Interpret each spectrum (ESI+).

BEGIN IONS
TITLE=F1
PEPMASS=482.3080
465.2509 89
441.1003 86
390.2157 80
354.1590 89
328.3202 121
312.3312 92
311.3091 108
310.3084 999 C20H40NO+
309.0934 80
305.2010 79
291.1534 80
279.9818 81
259.1842 83
254.2006 103
215.0713 99 C13H11O3+
214.2141 87 C13H28NO+
195.0875 77 C7H15O6+
184.0726 97
156.9436 86
145.0991 77
109.1055 105
104.1041 96
END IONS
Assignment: Ion formula probably C26H44NO7+. This spectrum alone may not be enough to confirm it. Eluted at 377 s.

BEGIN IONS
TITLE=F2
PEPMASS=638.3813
636.4742 40
636.4106 66
618.4139 35
574.2310 38
535.1372 35
526.3193 42
482.3483 83
467.2925 37
421.1312 35
413.2859 37
348.2220 41
280.9386 41
237.1622 38
206.0562 35
198.0760 34
186.0768 47
185.0757 85
184.0733 999 C5H15NO4P+
174.9496 47
129.0545 40
104.1086 38
101.0730 37
END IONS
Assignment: Probably PC 26:6, C34H56NO8P, as [M+H]+. Eluted at 393 s.

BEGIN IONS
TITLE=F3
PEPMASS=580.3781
578.3893 107
577.3824 273
185.0770 62
184.0725 999 C5H15NO4P+
END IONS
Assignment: Ion formula probably C32H55NO6P+. A better scan would help confirm this. Eluted at 402 s.

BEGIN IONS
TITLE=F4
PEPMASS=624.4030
609.1448 56
563.3337 95
547.8214 59
546.3672 113 C32H53NO4P+
526.3711 55
521.3378 60 C30H50O5P+
488.2872 97
487.2878 95
467.3615 66 C28H52O3P+
394.2877 62
387.1636 68
332.0443 55
331.2216 55
325.1647 57
311.2212 60 C18H31O4+
271.1648 54 C11H28O5P+
254.9725 57
185.0812 63 C9H13O4+
184.0728 999 C5H15NO4P+
179.0455 54 C6H12O4P+
121.0987 59
104.1060 130 C5H14NO+
END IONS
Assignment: A weak lead: LPC 26:6, C34H58NO7P, [M+H]+. Eluted at 408 s.

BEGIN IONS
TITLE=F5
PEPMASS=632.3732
575.3218 240
574.3145 381
573.3166 999
572.3334 124
571.3735 124
571.2946 171
567.4272 128
556.8673 126
473.3005 182
455.3120 135
449.3127 122
425.3075 122
396.1355 128
361.2773 141 C23H37O3+
348.2928 126
315.0988 118
227.0454 130
226.9494 126
184.0722 477
158.9648 139
146.9809 180 C2H5NaO4P+
139.0296 120
END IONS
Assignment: Ion formula probably C33H56NNaO7P+. This ion alone may not settle the call. Eluted at 429 s.

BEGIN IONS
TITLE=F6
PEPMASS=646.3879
644.4407 140
589.3360 118
588.3331 463
587.3329 999
587.2136 51
585.3230 72
532.3926 68
481.3093 56
474.2925 78
466.3931 51
465.3417 59
464.3418 169
463.3365 285
460.9945 55
446.3706 57
439.3556 65
328.3233 52 C20H42NO2+
320.2171 60
185.0764 52
184.0728 793
146.9805 56 C2H5NaO4P+
137.0588 71
END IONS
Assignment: A weak lead: LPC 26:6, C34H58NO7P, [M+Na]+. This ion alone may not settle the call. Eluted at 429 s.

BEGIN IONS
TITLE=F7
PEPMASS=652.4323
650.4509 141
648.4393 96
609.3363 158
541.1527 89
505.2820 97
469.3382 89
467.3676 94
466.3809 107
442.7490 94
340.2979 89 C24H38N+
339.2892 151 C21H39O3+
331.8992 86
307.7061 140
266.1804 91
217.1663 86
216.1579 242 C11H22NO3+
199.0941 106 C10H15O4+
190.0806 91
186.0741 110 C8H12NO4+
184.0738 999
174.9549 114
111.1166 104 C8H15+
END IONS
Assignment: A weak lead: PC 28:4, C36H64NO8P, [M+H-H2O]+. Eluted at 443 s.

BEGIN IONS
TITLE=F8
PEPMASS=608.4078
606.4091 76
605.4079 152
510.3719 59 C29H53NO4P+
497.3635 50
459.2223 48
363.1137 49
352.1769 62
336.2166 45
312.2469 46
277.0724 61
268.9375 50
215.0539 47
205.1543 61
201.1179 53
186.0767 44
185.0768 53
184.0727 999 C5H15NO4P+
172.1364 55
168.0589 46
147.9876 55
144.0749 45
103.9178 47
END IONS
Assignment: Ion formula probably C34H59NO6P+. Eluted at 444 s.

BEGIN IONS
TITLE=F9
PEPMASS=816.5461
814.6155 64
814.5528 100
812.5462 73
798.5761 64
782.5560 76
762.5402 59
635.4892 73
617.4843 241
600.4096 59 C34H60NNaO4P+
567.4704 63
494.3998 61
462.3119 64
429.2942 59
411.1974 105
364.2049 102
359.1472 73
341.3075 91
331.2076 71
283.0244 73
245.2168 64
184.0729 999
125.0007 75
END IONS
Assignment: Ion formula probably C45H80NNaO8P+. This ion alone may not settle the call. Eluted at 499 s.

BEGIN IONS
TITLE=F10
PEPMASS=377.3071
351.1620 155
247.1681 121 C16H23O2+
226.9493 133
209.1329 112
199.1503 178 C15H19+
197.1336 172 C15H17+
185.1306 110 C14H17+
178.1625 112
171.1152 372 C13H15+
169.1004 116 C13H13+
163.1471 221 C12H19+
159.1189 153
157.1010 999 C12H13+
155.0904 157
147.1151 131 C11H15+
145.1040 129
137.1330 123 C10H17+
123.1175 127 C9H15+
121.1026 215 C9H13+
107.0820 116
103.0554 125 C8H7+
95.0900 116
END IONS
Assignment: Ion formula probably C24H41O3+. A better scan would help confirm this. Eluted at 507 s.

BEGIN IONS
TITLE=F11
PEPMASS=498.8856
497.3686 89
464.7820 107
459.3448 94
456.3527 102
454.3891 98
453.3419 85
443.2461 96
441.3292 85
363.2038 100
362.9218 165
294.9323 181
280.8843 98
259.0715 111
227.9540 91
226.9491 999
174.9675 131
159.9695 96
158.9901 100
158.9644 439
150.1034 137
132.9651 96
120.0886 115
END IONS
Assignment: Reads as inorganic or metal-containing ion. A better scan would help confirm this. Eluted at 548 s.

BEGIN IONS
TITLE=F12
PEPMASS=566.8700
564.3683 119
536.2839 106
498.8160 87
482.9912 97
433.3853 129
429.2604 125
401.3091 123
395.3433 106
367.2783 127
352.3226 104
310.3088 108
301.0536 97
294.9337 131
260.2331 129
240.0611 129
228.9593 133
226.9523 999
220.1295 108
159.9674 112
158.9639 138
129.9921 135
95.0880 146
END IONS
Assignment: Reads as inorganic or metal-containing ion. A better scan would help confirm this. Eluted at 561 s.

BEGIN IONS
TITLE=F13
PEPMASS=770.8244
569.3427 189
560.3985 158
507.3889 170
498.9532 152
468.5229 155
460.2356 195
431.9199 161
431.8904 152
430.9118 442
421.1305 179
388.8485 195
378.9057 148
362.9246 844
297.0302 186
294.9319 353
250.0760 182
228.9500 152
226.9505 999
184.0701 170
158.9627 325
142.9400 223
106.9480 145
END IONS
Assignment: Probably not a sample metabolite as such: salt cluster ion, C8H13O23S2Na10+. A better scan would help confirm this. Eluted at 575 s.

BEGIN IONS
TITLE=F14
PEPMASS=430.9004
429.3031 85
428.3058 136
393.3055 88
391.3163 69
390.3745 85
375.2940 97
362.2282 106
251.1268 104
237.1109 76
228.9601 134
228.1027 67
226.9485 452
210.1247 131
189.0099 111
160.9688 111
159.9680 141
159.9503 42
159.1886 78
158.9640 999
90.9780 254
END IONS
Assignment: Reads as inorganic or metal-containing ion. Eluted at 590 s.

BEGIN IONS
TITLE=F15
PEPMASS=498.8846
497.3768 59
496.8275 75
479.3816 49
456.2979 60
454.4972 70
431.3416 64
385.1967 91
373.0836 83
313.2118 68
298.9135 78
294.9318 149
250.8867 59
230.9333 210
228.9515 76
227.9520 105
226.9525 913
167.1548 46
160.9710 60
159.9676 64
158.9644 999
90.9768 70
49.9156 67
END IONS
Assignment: Reads as inorganic or metal-containing ion. Eluted at 594 s.

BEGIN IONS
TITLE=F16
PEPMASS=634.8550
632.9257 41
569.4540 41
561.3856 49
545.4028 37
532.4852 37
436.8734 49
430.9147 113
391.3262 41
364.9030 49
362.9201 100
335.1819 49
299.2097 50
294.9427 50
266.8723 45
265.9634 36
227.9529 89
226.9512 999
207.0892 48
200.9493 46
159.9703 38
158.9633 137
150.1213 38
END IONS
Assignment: Reads as inorganic or metal-containing ion. A better scan would help confirm this. Eluted at 595 s.

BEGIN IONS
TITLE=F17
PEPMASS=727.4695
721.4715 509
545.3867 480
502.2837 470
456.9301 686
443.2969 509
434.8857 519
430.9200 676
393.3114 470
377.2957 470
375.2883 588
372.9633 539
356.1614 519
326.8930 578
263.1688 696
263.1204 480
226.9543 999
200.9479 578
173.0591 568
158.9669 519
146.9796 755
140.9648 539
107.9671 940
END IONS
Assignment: Ion formula probably C41H69NaO7P+. This ion alone may not settle the call. Eluted at 598 s.

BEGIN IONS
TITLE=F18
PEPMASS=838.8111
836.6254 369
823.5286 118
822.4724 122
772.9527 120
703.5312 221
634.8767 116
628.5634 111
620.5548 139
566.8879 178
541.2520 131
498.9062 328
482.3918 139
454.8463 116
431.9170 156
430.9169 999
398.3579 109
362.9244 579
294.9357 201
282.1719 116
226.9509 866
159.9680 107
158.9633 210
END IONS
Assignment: Probably not a sample metabolite as such: salt cluster ion, C9H11N2O25Na11K+. A better scan would help confirm this. Eluted at 604 s.

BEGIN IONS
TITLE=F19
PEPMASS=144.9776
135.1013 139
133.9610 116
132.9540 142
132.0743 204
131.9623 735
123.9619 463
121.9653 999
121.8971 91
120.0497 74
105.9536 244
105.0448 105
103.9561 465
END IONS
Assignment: Reads as inorganic or metal-containing ion. Eluted at 619 s.

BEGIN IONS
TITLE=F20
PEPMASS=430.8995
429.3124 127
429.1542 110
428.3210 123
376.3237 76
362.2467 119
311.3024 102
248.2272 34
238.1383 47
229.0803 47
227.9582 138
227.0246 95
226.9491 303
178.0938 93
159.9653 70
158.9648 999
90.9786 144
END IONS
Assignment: Reads as inorganic or metal-containing ion. Eluted at 622 s.

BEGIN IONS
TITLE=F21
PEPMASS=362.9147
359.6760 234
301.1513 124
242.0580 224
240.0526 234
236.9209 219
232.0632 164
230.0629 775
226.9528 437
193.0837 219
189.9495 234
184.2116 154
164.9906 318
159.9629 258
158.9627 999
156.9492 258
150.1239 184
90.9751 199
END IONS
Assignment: Reads as inorganic or metal-containing ion. A better scan would help confirm this. Eluted at 624 s.

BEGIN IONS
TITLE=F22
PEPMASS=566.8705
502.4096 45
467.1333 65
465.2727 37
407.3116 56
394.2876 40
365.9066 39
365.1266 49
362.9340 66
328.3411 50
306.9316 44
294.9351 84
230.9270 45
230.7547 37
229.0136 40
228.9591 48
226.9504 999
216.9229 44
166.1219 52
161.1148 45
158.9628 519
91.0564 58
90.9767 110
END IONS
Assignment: Reads as inorganic or metal-containing ion. Eluted at 627 s.

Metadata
Sample origin: Acropora yongei
Acquired on: maXis
Material: coral tissue extract
Extract: 70% methanol
Method: C18 UPLC, positive ESI, maXis Q-TOF
Data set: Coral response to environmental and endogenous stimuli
Tags: coral, bleaching, growth, ontogeny
